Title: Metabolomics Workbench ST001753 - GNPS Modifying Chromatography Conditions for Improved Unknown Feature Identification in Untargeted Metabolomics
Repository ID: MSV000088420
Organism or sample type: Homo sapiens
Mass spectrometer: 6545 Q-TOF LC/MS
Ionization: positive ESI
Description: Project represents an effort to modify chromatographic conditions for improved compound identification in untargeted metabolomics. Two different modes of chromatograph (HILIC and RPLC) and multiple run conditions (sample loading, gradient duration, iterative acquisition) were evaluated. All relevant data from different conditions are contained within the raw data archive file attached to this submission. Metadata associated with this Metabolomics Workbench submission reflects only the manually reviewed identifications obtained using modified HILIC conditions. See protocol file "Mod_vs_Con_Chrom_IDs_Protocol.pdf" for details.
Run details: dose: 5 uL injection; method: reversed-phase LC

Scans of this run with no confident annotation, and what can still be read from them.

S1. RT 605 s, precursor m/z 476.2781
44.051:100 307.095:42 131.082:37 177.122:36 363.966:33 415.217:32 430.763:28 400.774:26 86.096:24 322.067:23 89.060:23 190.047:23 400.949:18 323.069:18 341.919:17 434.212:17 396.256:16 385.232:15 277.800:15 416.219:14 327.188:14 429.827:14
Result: Fragments with one fitting formula: 89.060 C4H9O2+, 86.096 C5H12N+, 44.051 C2H6N+. Possible markers: 89.060 (polyethylene glycol unit), 86.096 (leucine or isoleucine immonium).

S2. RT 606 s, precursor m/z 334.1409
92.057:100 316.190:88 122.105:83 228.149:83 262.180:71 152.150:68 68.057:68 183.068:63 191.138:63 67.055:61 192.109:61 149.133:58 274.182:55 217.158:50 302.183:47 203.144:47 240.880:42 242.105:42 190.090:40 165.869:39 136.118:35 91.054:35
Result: Tentative composition C19H21NNaO3+. Another ion of the same compound would help confirm this.

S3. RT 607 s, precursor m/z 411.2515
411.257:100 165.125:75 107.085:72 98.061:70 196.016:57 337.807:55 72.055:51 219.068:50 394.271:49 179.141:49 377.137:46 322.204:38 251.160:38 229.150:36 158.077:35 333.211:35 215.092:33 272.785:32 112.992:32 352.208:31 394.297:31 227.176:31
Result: Fragments with one fitting formula: 107.085 C8H11+, 98.061 C5H8NO+, 72.055 C2H6N3+.

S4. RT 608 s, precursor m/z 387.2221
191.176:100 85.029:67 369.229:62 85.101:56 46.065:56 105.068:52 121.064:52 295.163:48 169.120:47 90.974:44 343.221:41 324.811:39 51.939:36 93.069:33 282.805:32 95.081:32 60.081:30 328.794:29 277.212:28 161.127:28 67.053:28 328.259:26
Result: Fragments with one fitting formula: 93.069 C7H9+, 85.101 C6H13+, 85.029 C4H5O2+, 60.081 C3H10N+, 46.065 C2H8N+. Possible markers: 85.029 (the acylcarnitine marker).

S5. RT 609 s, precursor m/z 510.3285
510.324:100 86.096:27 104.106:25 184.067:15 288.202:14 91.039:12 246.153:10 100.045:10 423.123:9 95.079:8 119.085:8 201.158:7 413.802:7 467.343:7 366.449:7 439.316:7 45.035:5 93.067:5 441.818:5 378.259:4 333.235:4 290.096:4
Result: Fragments with one fitting formula: 119.085 C9H11+, 104.106 C5H14NO+, 91.039 C3H7O3+, 86.096 C5H12N+, 45.035 C2H5O+. Possible markers: 104.106 (choline), 86.096 (leucine or isoleucine immonium).

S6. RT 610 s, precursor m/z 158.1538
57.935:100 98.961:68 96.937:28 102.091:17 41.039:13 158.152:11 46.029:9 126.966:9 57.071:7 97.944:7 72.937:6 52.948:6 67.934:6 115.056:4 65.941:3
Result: Tentative composition C9H20NO+. This spectrum alone may not be enough to confirm it. Some main peaks are unassigned, so the spectrum may be mixed.

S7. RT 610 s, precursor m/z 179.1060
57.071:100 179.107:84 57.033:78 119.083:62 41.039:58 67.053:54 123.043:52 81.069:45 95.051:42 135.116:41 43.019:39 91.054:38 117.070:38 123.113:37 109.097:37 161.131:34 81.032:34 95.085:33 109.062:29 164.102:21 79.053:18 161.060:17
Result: C11H15O2+; most likely C11H14O2 as [M+H]+. No structure assigned. Estimated probability 0.89.
Fragment ions: m/z 41.039 C3H5+ | m/z 43.019 C2H3O+ | m/z 57.033 C3H5O+ | m/z 57.071 C4H9+ | m/z 67.053 C5H7+ | m/z 79.053 C6H7+ | m/z 81.069 C6H9+ | m/z 91.054 C7H7+ | m/z 95.085 C7H11+ | m/z 117.070 C9H9+ | m/z 123.043 C7H7O2+ | m/z 135.116 C10H15+ | m/z 179.107 C11H15O2+ precursor

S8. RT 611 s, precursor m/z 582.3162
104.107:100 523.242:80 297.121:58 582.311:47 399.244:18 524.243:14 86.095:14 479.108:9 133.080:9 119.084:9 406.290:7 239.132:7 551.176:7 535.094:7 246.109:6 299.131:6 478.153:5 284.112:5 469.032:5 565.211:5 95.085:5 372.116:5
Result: Tentative composition C28H50NNaO8P+. Likely class: Glycerophospholipids. Estimated probability 0.54.
Fragment ions: m/z 86.095 C5H12N+ | m/z 95.085 C7H11+ | m/z 104.107 C5H14NO+ | m/z 297.121 C13H23NaO4P+ | m/z 372.116 C14H24NNaO7P+ | m/z 406.290 C22H41NNaO4+ | m/z 523.242 C25H41NaO8P+ | m/z 582.311 C28H50NNaO8P+ precursor
